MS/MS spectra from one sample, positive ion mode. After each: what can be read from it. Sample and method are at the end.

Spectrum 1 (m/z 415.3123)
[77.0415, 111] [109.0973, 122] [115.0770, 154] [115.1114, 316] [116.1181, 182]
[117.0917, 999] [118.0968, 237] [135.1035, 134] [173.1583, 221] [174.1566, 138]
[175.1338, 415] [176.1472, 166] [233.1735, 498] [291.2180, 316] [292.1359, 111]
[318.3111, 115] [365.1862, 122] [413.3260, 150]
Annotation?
Low-mass fragments fit 116.1181 C5H14N3+, 115.0770 C6H11O2+. Formula: undetermined. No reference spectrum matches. Retention time: 7.6 min.

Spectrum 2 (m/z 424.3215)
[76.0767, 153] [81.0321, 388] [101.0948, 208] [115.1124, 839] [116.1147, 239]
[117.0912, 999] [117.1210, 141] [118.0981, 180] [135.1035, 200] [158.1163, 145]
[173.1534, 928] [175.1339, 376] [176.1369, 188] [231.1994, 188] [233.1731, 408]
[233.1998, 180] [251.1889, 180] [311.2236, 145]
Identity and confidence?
Low-mass fragments fit 118.0981 C4H12N3O+, 76.0767 C3H10NO+. Formula: undetermined. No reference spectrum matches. Retention time: 7.6 min.

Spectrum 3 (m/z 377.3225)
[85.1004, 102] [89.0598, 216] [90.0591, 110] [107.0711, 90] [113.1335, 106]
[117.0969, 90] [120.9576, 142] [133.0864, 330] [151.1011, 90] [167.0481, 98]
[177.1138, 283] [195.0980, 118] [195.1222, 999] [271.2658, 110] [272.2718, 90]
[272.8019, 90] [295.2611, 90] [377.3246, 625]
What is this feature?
Best ion formula, uncertain: C21H45O5+. Confidence 0.58. Retention time: 7.0 min.
Peak formulas, by exact mass: 85.1004 C6H13+ | 107.0711 C4H11O3+ | 113.1335 C8H17+ | 195.1222 C8H19O5+ | 271.2658 C17H35O2+ | 295.2611 C19H35O2+ loss of C2H10O3 | 377.3246 C21H45O5+ precursor
Candidates for C21H44O5 [M+H]+, with the chance of each: 37% 2-[2-[2-(2-tridecoxyethoxy)ethoxy]ethoxy]ethanol, CCCCCCCCCCCCCOCCOCCOCCOCCO | 3% 2-[2-[2-(2-tridecan-6-yloxyethoxy)ethoxy]ethoxy]ethanol, CCCCCCCC(CCCCC)OCCOCCOCCOCCO | 60% none of these

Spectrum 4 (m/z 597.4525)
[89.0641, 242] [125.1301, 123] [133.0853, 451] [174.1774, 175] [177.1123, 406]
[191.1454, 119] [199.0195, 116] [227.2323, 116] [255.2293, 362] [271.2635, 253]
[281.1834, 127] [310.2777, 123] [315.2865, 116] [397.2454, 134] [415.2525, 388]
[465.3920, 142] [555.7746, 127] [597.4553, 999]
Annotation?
Best ion formula, uncertain: C31H65O10+. A better scan would help confirm this. Retention time: 7.0 min.

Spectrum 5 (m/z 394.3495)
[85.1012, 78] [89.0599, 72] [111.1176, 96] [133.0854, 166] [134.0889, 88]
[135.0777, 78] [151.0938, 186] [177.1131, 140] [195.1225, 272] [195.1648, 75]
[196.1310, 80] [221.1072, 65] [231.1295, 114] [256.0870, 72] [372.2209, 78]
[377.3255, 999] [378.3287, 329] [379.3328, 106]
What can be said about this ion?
C21H48NO5+; most likely C21H44O5 as [M+NH4]+. No structure assigned. Likely class: Organooxygen compounds. A better scan would help confirm this. Confidence 0.92. Retention time: 7.0 min.
Peak formulas, by exact mass: 85.1012 C6H13+ | 111.1176 C8H15+ | 195.1225 C8H19O5+ | 377.3255 C21H45O5+ loss of NH3
Candidates for C21H44O5 [M+NH4]+, with the chance of each: 21% 2-[2-[2-(2-tridecoxyethoxy)ethoxy]ethoxy]ethanol, CCCCCCCCCCCCCOCCOCCOCCOCCO | 9% 2-[2-[2-[2-(11-methyldodecoxy)ethoxy]ethoxy]ethoxy]ethanol, CC(C)CCCCCCCCCCOCCOCCOCCOCCO | 3% CCCCCCCCCC(C)CCOCCOCCOCCOCCO (in silico) | 67% none of these

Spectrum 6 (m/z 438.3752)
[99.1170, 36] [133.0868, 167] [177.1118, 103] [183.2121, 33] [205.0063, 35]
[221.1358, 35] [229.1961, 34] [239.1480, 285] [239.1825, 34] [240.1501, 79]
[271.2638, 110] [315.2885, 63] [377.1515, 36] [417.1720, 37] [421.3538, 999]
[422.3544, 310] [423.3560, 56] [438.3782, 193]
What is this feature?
Best ion formula, uncertain: C23H52NO6+. Confidence 0.53. Retention time: 7.0 min.
Peak formulas, by exact mass: 239.1480 C10H23O6+ | 421.3538 C23H49O6+ loss of NH3 | 438.3782 C23H52NO6+ precursor
Candidates for C23H48O6 [M+NH4]+, with the chance of each: 22% 2-[2-[2-[2-(2-tridecoxyethoxy)ethoxy]ethoxy]ethoxy]ethanol, CCCCCCCCCCCCCOCCOCCOCCOCCOCCO | 78% none of these

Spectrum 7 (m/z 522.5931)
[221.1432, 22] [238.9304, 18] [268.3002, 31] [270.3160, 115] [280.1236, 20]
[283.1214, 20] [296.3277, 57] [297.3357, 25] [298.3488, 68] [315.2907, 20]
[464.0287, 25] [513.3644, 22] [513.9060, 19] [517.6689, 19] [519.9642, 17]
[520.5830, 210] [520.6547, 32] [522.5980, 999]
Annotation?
Best ion formula, uncertain: C36H76N+. Retention time: 7.8 min.

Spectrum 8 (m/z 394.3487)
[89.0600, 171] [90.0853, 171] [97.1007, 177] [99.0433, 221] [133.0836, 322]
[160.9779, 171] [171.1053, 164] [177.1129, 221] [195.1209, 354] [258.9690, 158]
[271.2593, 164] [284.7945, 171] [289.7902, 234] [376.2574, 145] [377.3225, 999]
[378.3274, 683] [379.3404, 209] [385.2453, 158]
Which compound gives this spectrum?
Ion formula C21H48NO5+; adduct and structure open. A better scan would help confirm this. Retention time: 7.1 min.

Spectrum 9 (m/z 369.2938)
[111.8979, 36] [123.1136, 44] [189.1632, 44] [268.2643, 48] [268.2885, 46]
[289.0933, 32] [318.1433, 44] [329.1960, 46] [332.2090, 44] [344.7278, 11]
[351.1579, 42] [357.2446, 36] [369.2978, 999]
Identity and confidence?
Best ion formula, uncertain: C20H42NaO4+. Another ion of the same compound would help confirm this. Retention time: 7.4 min.

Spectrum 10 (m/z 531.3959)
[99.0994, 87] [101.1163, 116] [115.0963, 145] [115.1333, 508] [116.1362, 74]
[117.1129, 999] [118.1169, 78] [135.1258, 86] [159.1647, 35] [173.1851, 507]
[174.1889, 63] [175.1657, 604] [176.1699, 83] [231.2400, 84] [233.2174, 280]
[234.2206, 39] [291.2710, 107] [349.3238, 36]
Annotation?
Low-mass fragments fit 117.1129 C4H13N4+, 115.0963 C4H11N4+. Formula: undetermined. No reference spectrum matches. Retention time: 8.3 min.

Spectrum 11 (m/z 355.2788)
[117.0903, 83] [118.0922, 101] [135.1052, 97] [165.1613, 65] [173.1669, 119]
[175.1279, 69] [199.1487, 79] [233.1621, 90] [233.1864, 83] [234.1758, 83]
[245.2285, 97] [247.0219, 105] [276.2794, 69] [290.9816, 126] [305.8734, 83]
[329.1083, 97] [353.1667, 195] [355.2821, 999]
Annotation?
Best ion formula, uncertain: C19H40NaO4+. Another ion of the same compound would help confirm this. Retention time: 7.1 min.

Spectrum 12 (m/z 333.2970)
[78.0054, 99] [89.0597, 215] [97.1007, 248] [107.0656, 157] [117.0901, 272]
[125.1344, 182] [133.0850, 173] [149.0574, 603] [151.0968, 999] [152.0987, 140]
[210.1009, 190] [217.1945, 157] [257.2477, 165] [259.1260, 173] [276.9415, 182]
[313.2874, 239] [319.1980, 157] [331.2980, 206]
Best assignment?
Best ion formula, uncertain: C19H41O4+. Confidence 0.53. Retention time: 7.1 min.
Peak formulas, by exact mass: 97.1007 C7H13+ | 117.0901 C6H13O2+ | 125.1344 C9H17+ | 151.0968 C6H15O4+ | 217.1945 C16H25+ | 257.2477 C16H33O2+ loss of C3H8O2
Candidates for C19H40O4 [M+H]+, with the chance of each: 46% 2-[2-(2-tridecoxyethoxy)ethoxy]ethanol, CCCCCCCCCCCCCOCCOCCOCCO | 54% none of these

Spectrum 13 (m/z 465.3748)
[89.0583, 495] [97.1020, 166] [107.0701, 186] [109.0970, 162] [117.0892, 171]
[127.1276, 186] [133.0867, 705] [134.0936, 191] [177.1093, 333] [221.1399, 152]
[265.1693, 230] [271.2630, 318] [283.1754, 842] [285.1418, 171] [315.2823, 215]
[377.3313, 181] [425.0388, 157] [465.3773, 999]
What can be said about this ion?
Best ion formula, uncertain: C25H53O7+. A better scan would help confirm this. Retention time: 7.0 min.

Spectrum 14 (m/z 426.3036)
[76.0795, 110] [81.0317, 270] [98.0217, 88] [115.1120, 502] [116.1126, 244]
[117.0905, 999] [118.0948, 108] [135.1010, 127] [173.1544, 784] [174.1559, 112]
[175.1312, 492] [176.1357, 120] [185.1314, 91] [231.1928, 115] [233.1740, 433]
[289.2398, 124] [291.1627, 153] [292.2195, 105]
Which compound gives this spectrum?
Best ion formula, uncertain: C20H44NO8+. Confidence 0.82. Retention time: 7.6 min.
Peak formulas, by exact mass: 81.0317 C5H5O+ | 115.1120 C7H15O+ | 117.0905 C6H13O2+ | 135.1010 C6H15O3+ | 173.1544 C10H21O2+ | 175.1312 C9H19O3+ | 185.1314 C14H17+ | 231.1928 C13H27O3+ | 233.1740 C12H25O4+

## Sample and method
Source: Homo sapiens
MS platform: maXis
Clinical group: healthy
Material: skin swab, upper back
Time: Week 3
Method: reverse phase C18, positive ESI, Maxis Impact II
Dataset: Lululemon clothes study
